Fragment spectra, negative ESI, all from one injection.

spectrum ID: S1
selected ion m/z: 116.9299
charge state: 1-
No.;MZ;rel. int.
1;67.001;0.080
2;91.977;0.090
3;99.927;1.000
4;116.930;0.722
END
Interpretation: Reads as inorganic or metal-containing ion. This scan alone may not settle the call. (p = 0.78) The spectrum may be mixed. Eluted at 0.5 min. Energy setting: 53.

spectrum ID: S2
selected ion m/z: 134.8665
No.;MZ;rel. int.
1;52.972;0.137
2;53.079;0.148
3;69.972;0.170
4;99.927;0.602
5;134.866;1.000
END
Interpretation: Reads as inorganic or metal-containing ion. (p = 0.65) The spectrum may be mixed. Eluted at 0.6 min. Energy setting: 53.

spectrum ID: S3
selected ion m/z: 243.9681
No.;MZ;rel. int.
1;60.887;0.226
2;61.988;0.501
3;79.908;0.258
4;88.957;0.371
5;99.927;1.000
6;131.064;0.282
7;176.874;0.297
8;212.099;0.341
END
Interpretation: Reads as inorganic or metal-containing ion. (p = 0.65). Eluted at 0.3 min. Energy setting: 53.

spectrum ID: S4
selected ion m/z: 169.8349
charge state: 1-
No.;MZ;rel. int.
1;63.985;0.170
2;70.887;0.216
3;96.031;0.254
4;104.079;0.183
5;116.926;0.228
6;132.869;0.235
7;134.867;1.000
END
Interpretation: Reads as inorganic or metal-containing ion. (p = 0.65). Eluted at 0.2 min. Energy setting: 53.

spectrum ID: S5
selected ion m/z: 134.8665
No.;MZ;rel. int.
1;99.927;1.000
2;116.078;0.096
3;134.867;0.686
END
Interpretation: Reads as inorganic or metal-containing ion. This scan alone may not settle the call. (p = 0.75) The spectrum may be mixed. Eluted at 0.2 min. Energy setting: 53.

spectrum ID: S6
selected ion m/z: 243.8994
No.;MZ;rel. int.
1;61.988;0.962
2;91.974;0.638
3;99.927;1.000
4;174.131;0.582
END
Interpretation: Reads as inorganic or metal-containing ion. (p = 0.65) The spectrum may be mixed. Eluted at 0.4 min. Energy setting: 53.

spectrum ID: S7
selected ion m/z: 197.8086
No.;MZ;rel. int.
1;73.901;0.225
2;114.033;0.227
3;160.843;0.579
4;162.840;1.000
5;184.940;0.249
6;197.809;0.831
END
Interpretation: Reads as inorganic or metal-containing ion. (p = 0.65). Eluted at 0.2 min. Energy setting: 53.

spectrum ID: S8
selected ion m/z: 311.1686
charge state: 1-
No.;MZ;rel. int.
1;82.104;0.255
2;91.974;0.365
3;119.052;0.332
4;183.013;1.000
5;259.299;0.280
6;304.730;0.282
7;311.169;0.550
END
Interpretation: Ion C17H27O3S-, likely [M-H]- of C17H28O3S; structure open. Eluted at 0.4 min. Energy setting: 53.

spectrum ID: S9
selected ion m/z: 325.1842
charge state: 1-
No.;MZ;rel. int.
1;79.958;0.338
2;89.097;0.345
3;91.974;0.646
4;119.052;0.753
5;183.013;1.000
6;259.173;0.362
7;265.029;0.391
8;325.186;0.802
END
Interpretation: Ion C18H29O3S-, likely [M-H]- of C18H30O3S; structure open. This scan alone may not settle the call. (p = 0.85). Eluted at 0.3 min. Energy setting: 53.
Candidates for C18H30O3S [M-H]-, with the chance of each: 22% 4-dodecan-3-ylbenzenesulfonic acid, CCCCCCCCCC(CC)c1ccc(S(=O)(=O)O)cc1 | 12% 4-dodecan-5-ylbenzenesulfonic acid, CCCCCCCC(CCCC)c1ccc(S(=O)(=O)O)cc1 | 10% Dodecylbenzenesulfonic acid, CCCCCCCCCCCCc1ccc(S(=O)(=O)O)cc1 | 4% 4-dodecan-4-ylbenzenesulfonic acid, CCCCCCCCC(CCC)c1ccc(S(=O)(=O)O)cc1 | 4% 4-dodecan-6-ylbenzenesulfonic acid, CCCCCCC(CCCCC)c1ccc(S(=O)(=O)O)cc1 | 48% not listed
Fragment ions: 89.097 C5H13O- | 119.052 C8H7O- | 183.013 C8H7O3S- | 325.186 C18H29O3S- precursor

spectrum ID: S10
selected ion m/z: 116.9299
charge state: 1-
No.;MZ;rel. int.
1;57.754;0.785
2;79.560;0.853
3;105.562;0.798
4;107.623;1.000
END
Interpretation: Reads as inorganic or metal-containing ion. This scan alone may not settle the call. (p = 0.78) The spectrum may be mixed. Eluted at 0.6 min. Energy setting: 53.

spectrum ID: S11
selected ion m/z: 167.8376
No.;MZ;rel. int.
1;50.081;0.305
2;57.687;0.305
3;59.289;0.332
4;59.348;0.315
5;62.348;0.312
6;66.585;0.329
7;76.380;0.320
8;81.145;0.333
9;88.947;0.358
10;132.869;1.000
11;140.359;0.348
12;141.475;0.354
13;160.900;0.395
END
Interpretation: Reads as inorganic or metal-containing ion. This scan alone may not settle the call. (p = 0.78). Eluted at 0.2 min. Energy setting: 53.

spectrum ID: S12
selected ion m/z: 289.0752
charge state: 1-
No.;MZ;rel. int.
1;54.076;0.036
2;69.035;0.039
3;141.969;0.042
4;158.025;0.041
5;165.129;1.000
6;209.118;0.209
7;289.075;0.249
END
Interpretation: Ion formula probably C12H17O6S-. This scan alone may not settle the call. (p = 0.76). Eluted at 0.7 min. Energy setting: 53.
Fragment ions: 165.129 C11H17O- | 209.118 C12H17O3- | 289.075 C12H17O6S- precursor

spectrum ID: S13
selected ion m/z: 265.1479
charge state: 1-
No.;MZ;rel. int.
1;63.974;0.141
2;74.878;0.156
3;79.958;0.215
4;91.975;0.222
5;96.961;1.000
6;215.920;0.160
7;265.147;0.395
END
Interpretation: Ion formula probably C12H25O4S-. (p = 0.63). Eluted at 0.3 min. Energy setting: 53.
Candidates for C12H26O4S [M-H]-, with the chance of each: 30% Dodecyl sulfate, CCCCCCCCCCCCOS(=O)(=O)O | 3% 10-methylundecyl hydrogen sulfate, CC(C)CCCCCCCCCOS(=O)(=O)O | 67% not listed
Fragment ions: 96.961 HO4S- | 265.147 C12H25O4S- precursor

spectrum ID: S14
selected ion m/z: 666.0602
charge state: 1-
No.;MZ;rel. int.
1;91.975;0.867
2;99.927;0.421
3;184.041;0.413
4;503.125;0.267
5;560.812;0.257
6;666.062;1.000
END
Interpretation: Reads as inorganic or metal-containing ion. (p = 0.65). Eluted at 0.7 min. Energy setting: 53.

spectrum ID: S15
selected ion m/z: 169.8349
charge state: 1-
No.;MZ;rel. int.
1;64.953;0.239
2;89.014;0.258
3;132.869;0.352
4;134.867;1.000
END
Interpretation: Reads as inorganic or metal-containing ion. (p = 0.65). Eluted at 0.6 min. Energy setting: 53.

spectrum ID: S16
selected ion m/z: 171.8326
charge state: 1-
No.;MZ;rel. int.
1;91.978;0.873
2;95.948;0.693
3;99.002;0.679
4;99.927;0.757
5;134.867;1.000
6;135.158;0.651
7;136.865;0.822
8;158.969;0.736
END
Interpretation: Reads as inorganic or metal-containing ion. (p = 0.65). Eluted at 0.3 min. Energy setting: 53.

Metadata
Species: Rattus norvegicus
MS platform: Thermo Q Exactive Orbitrap
Study design: Untargeted serum metabolomics of rats tested the effect of chronic social isolation, a depression model, and of chronic fluoxetine treatment. Group-housed control and isolated rats received fluoxetine or saline vehicle for 3 weeks.
Preparation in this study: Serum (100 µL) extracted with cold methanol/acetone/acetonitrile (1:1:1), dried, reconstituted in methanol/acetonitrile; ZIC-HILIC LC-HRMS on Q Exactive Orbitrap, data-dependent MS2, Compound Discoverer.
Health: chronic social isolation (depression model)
Time: 3 weeks treatment
Treatment: fluoxetine
Dose: 15 mg/kg/day
Material: serum
Title: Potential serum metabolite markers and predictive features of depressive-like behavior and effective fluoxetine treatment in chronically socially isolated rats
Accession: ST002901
